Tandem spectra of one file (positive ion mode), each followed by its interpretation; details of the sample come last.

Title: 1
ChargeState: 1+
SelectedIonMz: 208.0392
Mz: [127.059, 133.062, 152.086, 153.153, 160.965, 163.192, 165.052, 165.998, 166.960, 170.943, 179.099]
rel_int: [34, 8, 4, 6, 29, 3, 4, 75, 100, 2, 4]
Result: Reads as inorganic or metal-containing ion. A better scan would help confirm this. Confidence 0.78. Elutes at 1209 s.

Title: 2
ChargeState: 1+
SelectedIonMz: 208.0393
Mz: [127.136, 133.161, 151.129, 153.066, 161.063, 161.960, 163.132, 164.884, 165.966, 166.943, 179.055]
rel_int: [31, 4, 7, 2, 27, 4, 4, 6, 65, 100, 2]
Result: Reads as inorganic or metal-containing ion. Confidence 0.80. Elutes at 1237 s.

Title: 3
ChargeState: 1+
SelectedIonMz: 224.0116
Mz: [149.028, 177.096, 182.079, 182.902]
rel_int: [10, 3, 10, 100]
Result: Reads as inorganic or metal-containing ion. A better scan would help confirm this. Confidence 0.77. Elutes at 1244 s.

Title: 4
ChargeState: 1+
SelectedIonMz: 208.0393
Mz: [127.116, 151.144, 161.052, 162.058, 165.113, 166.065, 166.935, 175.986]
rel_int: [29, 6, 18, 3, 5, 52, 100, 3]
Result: Reads as inorganic or metal-containing ion. A better scan would help confirm this. Confidence 0.75. Elutes at 1270 s.

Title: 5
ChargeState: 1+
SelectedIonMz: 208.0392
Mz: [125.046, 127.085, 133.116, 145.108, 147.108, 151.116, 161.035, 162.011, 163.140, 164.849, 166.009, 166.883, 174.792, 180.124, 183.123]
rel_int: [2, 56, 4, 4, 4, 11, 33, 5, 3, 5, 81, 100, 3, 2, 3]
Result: Reads as inorganic or metal-containing ion. A better scan would help confirm this. Confidence 0.77. Elutes at 1294 s.

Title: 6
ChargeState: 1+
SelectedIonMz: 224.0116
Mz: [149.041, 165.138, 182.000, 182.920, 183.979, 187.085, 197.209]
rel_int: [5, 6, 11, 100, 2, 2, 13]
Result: Reads as inorganic or metal-containing ion. A better scan would help confirm this. Confidence 0.78. Elutes at 1298 s.

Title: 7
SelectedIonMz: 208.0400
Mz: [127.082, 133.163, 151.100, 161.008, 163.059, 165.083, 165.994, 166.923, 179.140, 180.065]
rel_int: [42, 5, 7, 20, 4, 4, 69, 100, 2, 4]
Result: Reads as inorganic or metal-containing ion. A better scan would help confirm this. Confidence 0.76. Elutes at 1314 s.

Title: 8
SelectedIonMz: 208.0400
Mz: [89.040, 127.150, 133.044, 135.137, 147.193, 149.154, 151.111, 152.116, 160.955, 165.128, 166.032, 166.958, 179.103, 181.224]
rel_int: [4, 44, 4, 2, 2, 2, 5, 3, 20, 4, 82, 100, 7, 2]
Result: Reads as inorganic or metal-containing ion. A better scan would help confirm this. Confidence 0.69. Elutes at 1339 s.

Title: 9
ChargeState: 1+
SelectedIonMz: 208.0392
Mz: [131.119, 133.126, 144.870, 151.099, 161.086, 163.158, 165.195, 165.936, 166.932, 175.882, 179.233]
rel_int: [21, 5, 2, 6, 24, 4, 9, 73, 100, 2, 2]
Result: Reads as inorganic or metal-containing ion. A better scan would help confirm this. Confidence 0.78. Elutes at 1359 s.

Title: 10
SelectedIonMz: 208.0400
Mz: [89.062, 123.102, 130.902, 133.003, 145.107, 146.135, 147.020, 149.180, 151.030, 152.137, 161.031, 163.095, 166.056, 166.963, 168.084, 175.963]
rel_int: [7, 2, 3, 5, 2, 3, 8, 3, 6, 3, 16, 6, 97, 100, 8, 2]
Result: Reads as inorganic or metal-containing ion. A better scan would help confirm this. Confidence 0.78. Elutes at 1416 s.

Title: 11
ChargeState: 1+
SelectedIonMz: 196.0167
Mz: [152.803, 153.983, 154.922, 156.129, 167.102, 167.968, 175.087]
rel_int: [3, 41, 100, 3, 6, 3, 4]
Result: Reads as inorganic or metal-containing ion. A better scan would help confirm this. Confidence 0.78. Elutes at 1434 s.

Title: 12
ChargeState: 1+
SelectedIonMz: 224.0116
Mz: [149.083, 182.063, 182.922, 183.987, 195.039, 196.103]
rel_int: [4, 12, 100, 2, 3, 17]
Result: Reads as inorganic or metal-containing ion. A better scan would help confirm this. Confidence 0.69. Elutes at 1514 s.

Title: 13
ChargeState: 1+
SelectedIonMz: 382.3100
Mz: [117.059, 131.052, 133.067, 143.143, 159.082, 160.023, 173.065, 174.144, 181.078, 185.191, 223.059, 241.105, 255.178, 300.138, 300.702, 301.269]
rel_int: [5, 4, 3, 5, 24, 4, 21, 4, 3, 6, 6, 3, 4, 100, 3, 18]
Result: Ion formula C26H40NO+; adduct and structure open. A better scan would help confirm this. Some main peaks are unassigned, so the spectrum may be mixed. Elutes at 1651 s.

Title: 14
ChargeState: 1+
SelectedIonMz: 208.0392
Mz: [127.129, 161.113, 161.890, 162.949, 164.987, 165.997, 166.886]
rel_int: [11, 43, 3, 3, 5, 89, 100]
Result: Reads as inorganic or metal-containing ion. A better scan would help confirm this. Confidence 0.78. Elutes at 2097 s.

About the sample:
Organism or sample type: Thalassiosira pseudonana
Mass spectrometer: Thermo Scientific LTQ FT Ultra
Preparation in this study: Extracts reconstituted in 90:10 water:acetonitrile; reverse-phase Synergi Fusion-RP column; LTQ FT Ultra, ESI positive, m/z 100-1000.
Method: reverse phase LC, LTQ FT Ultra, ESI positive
Extract: 90:10 water:acetonitrile
Data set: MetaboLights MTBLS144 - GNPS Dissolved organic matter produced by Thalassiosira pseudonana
Keywords: Thalassiosira pseudonana
Repository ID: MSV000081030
